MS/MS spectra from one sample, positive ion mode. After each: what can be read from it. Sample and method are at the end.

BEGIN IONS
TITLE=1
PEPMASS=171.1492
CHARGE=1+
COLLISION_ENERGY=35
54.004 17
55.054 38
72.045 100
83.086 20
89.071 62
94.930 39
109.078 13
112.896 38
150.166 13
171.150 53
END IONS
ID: Tentatively 3-Cyclohexyl-1,1-dimethylurea, CN(C)C(=O)NC1CCCCC1 (C9H18N2O, [M+H]+). Confidence 0.60. Observed at 572 s.
Peak assignments: 55.054 = C4H7+ (C5H12N2O lost) | 72.045 = C3H6NO+ (C6H13N lost) | 83.086 = C6H11+ (C3H8N2O lost) | 89.071 = C3H9N2O+ (C6H10 lost) | 171.150 = C9H19N2O+ precursor
Possible structures for C9H18N2O [M+H]+ (probability): 3-Cyclohexyl-1,1-dimethylurea, CN(C)C(=O)NC1CCCCC1, p=0.60 | N,N,4,4,6-pentamethyl-5,6-dihydro-1,3-oxazin-2-amine, CC1CC(C)(C)N=C(N(C)C)O1, p=0.05 | not listed, p=0.35

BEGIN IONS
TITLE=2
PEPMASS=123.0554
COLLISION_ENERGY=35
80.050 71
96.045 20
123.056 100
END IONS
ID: [M+H]+ of C6H6N2O; a weak lead is Nicotinamide, NC(=O)c1cccnc1 or something close to it. Likely class: Pyridines and derivatives. Confidence 0.62. Observed at 572 s.
Peak assignments: 80.050 = C5H6N+ (HNCO lost) | 96.045 = C5H6NO+ (HCN lost) | 123.056 = C6H7N2O+ precursor
Possible structures for C6H6N2O [M+H]+ (probability): Nicotinamide, NC(=O)c1cccnc1, p=0.44 | Isonicotinamide, NC(=O)c1ccncc1, p=0.08 | not listed, p=0.48

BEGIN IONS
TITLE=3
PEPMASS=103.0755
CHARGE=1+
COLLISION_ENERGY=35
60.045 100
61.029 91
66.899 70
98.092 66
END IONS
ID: Ion C5H11O2+, likely [M+H]+ of C5H10O2; structure open. Much of the strong signal is not assigned to this ion. Observed at 572 s.

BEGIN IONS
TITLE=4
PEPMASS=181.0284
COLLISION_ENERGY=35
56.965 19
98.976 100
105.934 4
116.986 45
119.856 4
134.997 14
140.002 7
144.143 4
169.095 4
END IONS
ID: Likely inorganic or metal-containing ion. Confidence 0.80. Observed at 572 s.

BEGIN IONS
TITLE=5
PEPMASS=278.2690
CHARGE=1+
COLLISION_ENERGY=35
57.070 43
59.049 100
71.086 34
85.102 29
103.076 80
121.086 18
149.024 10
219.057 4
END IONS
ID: [M+NH4]+ of C15H32O3; a weak lead is 1-[2-(2-methoxyethoxy)ethoxy]decane, CCCCCCCCCCOCCOCCOC or something close to it. Likely class: Organooxygen compounds. Confidence 0.52. Observed at 573 s.
Peak assignments: 57.070 = C4H9+ | 59.049 = C3H7O+ | 71.086 = C5H11+ | 85.102 = C6H13+ (C9H23NO3 lost) | 103.076 = C5H11O2+ (C10H25NO lost) | 121.086 = C5H13O3+ (C10H23N lost)
Possible structures for C15H32O3 [M+NH4]+ (probability): 1-[2-(2-methoxyethoxy)ethoxy]decane, CCCCCCCCCCOCCOCCOC, p=0.52 | 2-(1-decoxypropan-2-yloxy)ethanol, CCCCCCCCCCOCC(C)OCCO, p=0.04 | not listed, p=0.44

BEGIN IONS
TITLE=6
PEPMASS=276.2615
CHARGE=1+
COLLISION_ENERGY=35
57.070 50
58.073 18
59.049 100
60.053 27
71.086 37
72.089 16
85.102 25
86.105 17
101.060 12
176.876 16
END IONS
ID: Ion C16H35O3+, likely [M+H]+ of C16H34O3; structure open. The selected precursor is its M+1 isotope peak. Confidence 0.92. Observed at 574 s.

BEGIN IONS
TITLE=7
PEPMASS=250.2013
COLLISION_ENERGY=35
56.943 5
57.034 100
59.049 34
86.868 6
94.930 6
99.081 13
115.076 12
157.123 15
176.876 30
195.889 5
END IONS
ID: Tentative composition C12H28NO4+. Confidence 0.67. Observed at 574 s.
Peak assignments: 57.034 = C3H5O+ (C9H23NO3 lost) | 59.049 = C3H7O+ (C9H21NO3 lost) | 99.081 = C6H11O+ (C6H17NO3 lost) | 115.076 = C6H11O2+ (C6H17NO2 lost) | 157.123 = C9H17O2+ (C3H11NO2 lost)
Possible structures for C12H24O4 [M+NH4]+ (probability): C=CCOCC(C)OCC(C)OCC(C)O, p=0.31 | 2-[2-(2-prop-2-enoxypropoxy)propoxy]propan-1-ol, C=CCOC(C)COC(C)COC(C)CO, p=0.05 | not listed, p=0.64

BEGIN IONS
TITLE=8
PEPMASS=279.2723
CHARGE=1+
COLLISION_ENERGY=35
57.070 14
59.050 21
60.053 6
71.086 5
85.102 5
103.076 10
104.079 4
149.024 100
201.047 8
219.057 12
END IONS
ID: The ion is C15H36NO3+. The selected precursor is its M+1 isotope peak. The spectrum may be mixed. Observed at 574 s.

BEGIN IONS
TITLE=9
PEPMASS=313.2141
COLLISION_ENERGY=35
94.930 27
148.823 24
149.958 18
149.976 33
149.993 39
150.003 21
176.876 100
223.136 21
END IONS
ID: The ion is C16H34KO3+. Another ion of the same compound would help confirm this. Much of the strong signal is not assigned to this ion. Observed at 574 s.

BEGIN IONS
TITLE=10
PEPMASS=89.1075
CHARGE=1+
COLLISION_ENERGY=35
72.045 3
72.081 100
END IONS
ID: Ion C4H13N2+, likely [M+H]+ of C4H12N2; structure open. Likely class: Organonitrogen compounds. Confidence 0.83. Observed at 575 s.
Peak assignments: 72.081 = C4H10N+ (NH3 lost)
Possible structures for C4H12N2 [M+H]+ (probability): Putrescine, NCCCCN, p=0.37 | 1,1-Dimethylethylenediamine, CN(C)CCN, p=0.04 | N-Ethylethylenediamine, CCNCCN, p=0.03 | not listed, p=0.56

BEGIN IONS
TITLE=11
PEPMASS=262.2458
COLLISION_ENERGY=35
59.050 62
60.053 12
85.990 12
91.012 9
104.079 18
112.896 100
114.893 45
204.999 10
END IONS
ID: The ion is C15H33O3+. The selected precursor is its M+1 isotope peak. Observed at 575 s.

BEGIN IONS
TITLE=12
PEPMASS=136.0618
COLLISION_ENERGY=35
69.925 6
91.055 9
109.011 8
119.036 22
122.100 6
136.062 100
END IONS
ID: The ion is C5H6N5+. Observed at 575 s.

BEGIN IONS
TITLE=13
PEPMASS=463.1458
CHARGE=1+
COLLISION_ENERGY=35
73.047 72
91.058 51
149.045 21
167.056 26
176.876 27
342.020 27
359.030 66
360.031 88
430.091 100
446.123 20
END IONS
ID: Likely siloxane background ion. Confidence 0.95. Observed at 576 s.

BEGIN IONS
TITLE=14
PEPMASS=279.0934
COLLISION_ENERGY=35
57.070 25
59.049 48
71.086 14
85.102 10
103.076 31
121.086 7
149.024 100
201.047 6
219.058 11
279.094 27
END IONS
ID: Tentative composition C18H16OP+. Much of the strong signal is not assigned to this ion. The spectrum may be mixed. Observed at 576 s.

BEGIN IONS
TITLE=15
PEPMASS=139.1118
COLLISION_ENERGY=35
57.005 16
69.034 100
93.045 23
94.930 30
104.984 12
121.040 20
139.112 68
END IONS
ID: The ion is C9H15O+. A better scan would help confirm this. Observed at 576 s.

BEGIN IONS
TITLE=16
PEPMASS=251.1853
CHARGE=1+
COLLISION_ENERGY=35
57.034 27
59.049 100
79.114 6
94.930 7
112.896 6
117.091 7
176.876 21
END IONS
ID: Tentatively Tetrapropylene glycol, CC(O)COC(C)COC(C)COC(C)CO (C12H26O5, [M+H]+). Likely class: Organooxygen compounds. Confidence 0.53. Observed at 577 s.
Peak assignments: 57.034 = C3H5O+ (C9H22O4 lost) | 59.049 = C3H7O+ (C9H20O4 lost) | 117.091 = C6H13O2+ (C6H14O3 lost)
Possible structures for C12H26O5 [M+H]+ (probability): Tetrapropylene glycol, CC(O)COC(C)COC(C)COC(C)CO, p=0.53 | CC(O)COC(C)COCC(C)OCC(C)O, p=0.06 | 1-[2-[2-(2-hydroxypropoxy)propoxy]propoxy]propan-2-ol, CC(O)COCC(C)OCC(C)OCC(C)O, p=0.05 | CC(O)COCC(C)OC(C)COCC(C)O, p=0.05 | 3-[3-[3-(3-hydroxypropoxy)propoxy]propoxy]propan-1-ol, OCCCOCCCOCCCOCCCO, p=0.05 | not listed, p=0.26

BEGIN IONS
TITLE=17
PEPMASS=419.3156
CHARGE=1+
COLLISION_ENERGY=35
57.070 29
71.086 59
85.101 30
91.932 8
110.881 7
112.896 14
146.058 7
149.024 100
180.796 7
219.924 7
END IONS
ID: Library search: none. Tentative formulas, best first: C26H43O4+ (56% of fragment height). The first would be C26H42O4 as [M+H]+. Assuming C26H43O4+: peaks explained: 149.024 C8H5O3+, 85.101 C6H13+, 71.086 C5H11+, 57.070 C4H9+. Observed at 577 s.

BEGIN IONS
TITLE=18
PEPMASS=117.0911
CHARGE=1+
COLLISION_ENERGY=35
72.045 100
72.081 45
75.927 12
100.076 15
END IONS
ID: The ion is C6H13O2+. Much of the strong signal is not assigned to this ion. Observed at 577 s.

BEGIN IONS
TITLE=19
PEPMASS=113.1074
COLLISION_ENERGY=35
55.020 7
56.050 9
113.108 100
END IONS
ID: Ion C6H13N2+, likely [M+H]+ of C6H12N2; structure open. A better scan would help confirm this. Confidence 0.78. The spectrum may be mixed. Observed at 577 s.
Peak assignments: 56.050 = C3H6N+ (C3H7N lost) | 113.108 = C6H13N2+ precursor
Possible structures for C6H12N2 [M+H]+ (probability): 1,4-Diazabicyclo[2.2.2]octane, C1CN2CCN1CC2, p=0.33 | not listed, p=0.67

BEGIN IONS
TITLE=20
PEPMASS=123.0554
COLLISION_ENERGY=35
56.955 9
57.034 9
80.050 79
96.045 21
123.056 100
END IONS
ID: [M+H]+ of C6H6N2O; a weak lead is Isonicotinamide, NC(=O)c1ccncc1 or something close to it. Confidence 0.53. Observed at 578 s.
Peak assignments: 57.034 = C3H5O+ (C3H2N2 lost) | 80.050 = C5H6N+ (HNCO lost) | 96.045 = C5H6NO+ (HCN lost) | 123.056 = C6H7N2O+ precursor
Possible structures for C6H6N2O [M+H]+ (probability): Nicotinamide, NC(=O)c1cccnc1, p=0.30 | Isonicotinamide, NC(=O)c1ccncc1, p=0.30 | not listed, p=0.40

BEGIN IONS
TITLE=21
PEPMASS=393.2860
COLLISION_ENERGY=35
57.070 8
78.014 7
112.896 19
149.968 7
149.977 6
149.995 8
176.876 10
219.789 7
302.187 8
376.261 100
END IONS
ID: The ion is C21H37N4O3+. A better scan would help confirm this. Confidence 0.91. Observed at 578 s.
Peak assignments: 57.070 = C4H9+ | 376.261 = C21H34N3O3+ (NH3 lost)

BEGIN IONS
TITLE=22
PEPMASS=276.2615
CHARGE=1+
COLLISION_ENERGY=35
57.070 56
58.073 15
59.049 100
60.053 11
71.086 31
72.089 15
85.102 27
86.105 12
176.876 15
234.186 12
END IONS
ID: Ion C16H35O3+, likely [M+H]+ of C16H34O3; structure open. The selected precursor is its M+1 isotope peak. Confidence 0.92. Observed at 579 s.

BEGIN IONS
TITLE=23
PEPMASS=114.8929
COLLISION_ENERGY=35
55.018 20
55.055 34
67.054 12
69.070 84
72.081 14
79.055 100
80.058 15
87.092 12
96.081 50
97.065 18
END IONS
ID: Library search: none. No confident formula. The spectrum may be mixed. Observed at 579 s.

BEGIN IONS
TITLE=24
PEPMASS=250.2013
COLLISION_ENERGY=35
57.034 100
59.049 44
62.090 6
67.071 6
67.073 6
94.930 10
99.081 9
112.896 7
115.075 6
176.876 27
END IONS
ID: Tentative composition C12H28NO4+. Confidence 0.67. Observed at 579 s.
Peak assignments: 57.034 = C3H5O+ (C9H23NO3 lost) | 59.049 = C3H7O+ (C9H21NO3 lost) | 99.081 = C6H11O+ (C6H17NO3 lost) | 115.075 = C6H11O2+ (C6H17NO2 lost)
Possible structures for C12H24O4 [M+NH4]+ (probability): C=CCOCC(C)OCC(C)OCC(C)O, p=0.31 | 2-[2-(2-prop-2-enoxypropoxy)propoxy]propan-1-ol, C=CCOC(C)COC(C)COC(C)CO, p=0.05 | not listed, p=0.64

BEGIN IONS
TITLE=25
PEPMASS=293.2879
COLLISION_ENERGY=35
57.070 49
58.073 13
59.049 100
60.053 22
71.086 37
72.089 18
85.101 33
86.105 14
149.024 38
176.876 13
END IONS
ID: Ion C16H38NO3+, likely [M+NH4]+ of C16H34O3; structure open. The selected precursor is its M+1 isotope peak. Confidence 0.89. Observed at 580 s.

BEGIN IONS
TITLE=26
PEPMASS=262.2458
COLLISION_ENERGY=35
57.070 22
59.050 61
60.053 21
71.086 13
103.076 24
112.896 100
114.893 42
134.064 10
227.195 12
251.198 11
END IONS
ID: The ion is C15H33O3+. The selected precursor is its M+1 isotope peak. Observed at 581 s.

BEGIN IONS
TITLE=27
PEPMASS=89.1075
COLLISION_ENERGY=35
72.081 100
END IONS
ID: Tentative composition C4H13N2+. Likely class: Organonitrogen compounds. Confidence 0.73. Observed at 581 s.
Peak assignments: 72.081 = C4H10N+ (NH3 lost)
Possible structures for C4H12N2 [M+H]+ (probability): Putrescine, NCCCCN, p=0.14 | 1,1-Dimethylethylenediamine, CN(C)CCN, p=0.05 | N-Ethylethylenediamine, CCNCCN, p=0.04 | not listed, p=0.77

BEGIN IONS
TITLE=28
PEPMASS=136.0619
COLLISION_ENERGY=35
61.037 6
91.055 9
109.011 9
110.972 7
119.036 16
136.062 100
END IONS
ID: The ion is C5H6N5+. Observed at 581 s.

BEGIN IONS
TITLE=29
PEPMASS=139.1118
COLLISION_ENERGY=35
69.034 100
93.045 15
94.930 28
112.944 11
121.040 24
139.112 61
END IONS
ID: Ion C9H15O+, likely [M+H]+ of C9H14O; structure open. Confidence 0.88. Observed at 581 s.
Peak assignments: 69.034 = C4H5O+ (C5H10 lost) | 139.112 = C9H15O+ precursor
Possible structures for C9H14O [M+H]+ (probability): Isophorone, CC1=CC(=O)CC(C)(C)C1, p=0.26 | nona-2,8-dien-4-one, C=CCCCC(=O)C=CC, p=0.08 | 2-pentylfuran, CCCCCc1ccco1, p=0.08 | not listed, p=0.58

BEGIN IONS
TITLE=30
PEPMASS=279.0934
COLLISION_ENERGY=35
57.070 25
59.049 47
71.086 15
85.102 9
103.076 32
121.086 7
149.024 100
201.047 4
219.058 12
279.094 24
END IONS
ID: Tentative composition C18H16OP+. Much of the strong signal is not assigned to this ion. The spectrum may be mixed. Observed at 581 s.

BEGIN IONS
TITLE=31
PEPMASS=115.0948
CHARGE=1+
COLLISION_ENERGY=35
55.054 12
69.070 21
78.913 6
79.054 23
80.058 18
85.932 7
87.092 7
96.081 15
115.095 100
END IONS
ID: Tentatively Caprolactam, OC1=NCCCCC1 (C6H11NO, [M+H]+). The selected precursor is its M+1 isotope peak. Confidence 0.68. The spectrum may be mixed. Observed at 582 s.

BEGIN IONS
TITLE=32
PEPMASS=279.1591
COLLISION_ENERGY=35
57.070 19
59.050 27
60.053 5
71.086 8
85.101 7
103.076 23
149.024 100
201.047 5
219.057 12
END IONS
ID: Ion C16H23O4+, likely [M+H]+ of C16H22O4; structure open. Likely class: Benzene and substituted derivatives. Confidence 0.73. The spectrum may be mixed. Observed at 582 s.
Peak assignments: 57.070 = C4H9+ | 59.050 = C3H7O+ | 71.086 = C5H11+ | 85.101 = C6H13+ (C10H10O4 lost) | 103.076 = C5H11O2+ (C11H12O2 lost) | 149.024 = C8H5O3+ (C8H18O lost)
Possible structures for C16H22O4 [M+H]+ (probability): Octyl hydrogen phthalate, CCCCCCCCOC(=O)c1ccccc1C(=O)O, p=0.15 | Diisobutyl phthalate, CC(C)COC(=O)c1ccccc1C(=O)OCC(C)C, p=0.05 | Dibutyl phthalate, CCCCOC(=O)c1ccccc1C(=O)OCCCC, p=0.04 | not listed, p=0.76

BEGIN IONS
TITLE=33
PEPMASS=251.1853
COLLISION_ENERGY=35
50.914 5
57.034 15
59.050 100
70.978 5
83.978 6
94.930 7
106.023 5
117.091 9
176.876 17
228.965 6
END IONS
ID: Tentatively Tetrapropylene glycol, CC(O)COC(C)COC(C)COC(C)CO (C12H26O5, [M+H]+). Likely class: Organooxygen compounds. A better scan would help confirm this. Confidence 0.66. Observed at 582 s.
Peak assignments: 57.034 = C3H5O+ (C9H22O4 lost) | 59.050 = C3H7O+ (C9H20O4 lost) | 117.091 = C6H13O2+ (C6H14O3 lost)
Possible structures for C12H26O5 [M+H]+ (probability): Tetrapropylene glycol, CC(O)COC(C)COC(C)COC(C)CO, p=0.66 | CC(O)COC(C)COCC(C)OCC(C)O, p=0.03 | not listed, p=0.31

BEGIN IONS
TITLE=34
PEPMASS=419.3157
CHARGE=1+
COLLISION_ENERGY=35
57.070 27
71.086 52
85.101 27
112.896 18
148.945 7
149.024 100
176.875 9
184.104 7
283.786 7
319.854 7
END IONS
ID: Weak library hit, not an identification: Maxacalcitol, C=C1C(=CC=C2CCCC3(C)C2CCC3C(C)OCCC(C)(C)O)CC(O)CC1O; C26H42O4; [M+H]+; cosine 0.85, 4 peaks. Tentative formulas, best first: C26H43O4+ (55% of fragment height). The first would be C26H42O4 as [M+H]+. Assuming C26H43O4+: main product ions: 149.024 C8H5O3+, 85.101 C6H13+, 71.086 C5H11+, 57.070 C4H9+. Observed at 582 s.

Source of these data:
Species: Vibrio cholerae
Mass spectrometer: Thermo Fusion Orbitrap
Strain: N16961 background
Material: bacterial cells
Genotype: wild type
Method: hilic pos
Sample metadata: sample source: Bacterial origin
Title: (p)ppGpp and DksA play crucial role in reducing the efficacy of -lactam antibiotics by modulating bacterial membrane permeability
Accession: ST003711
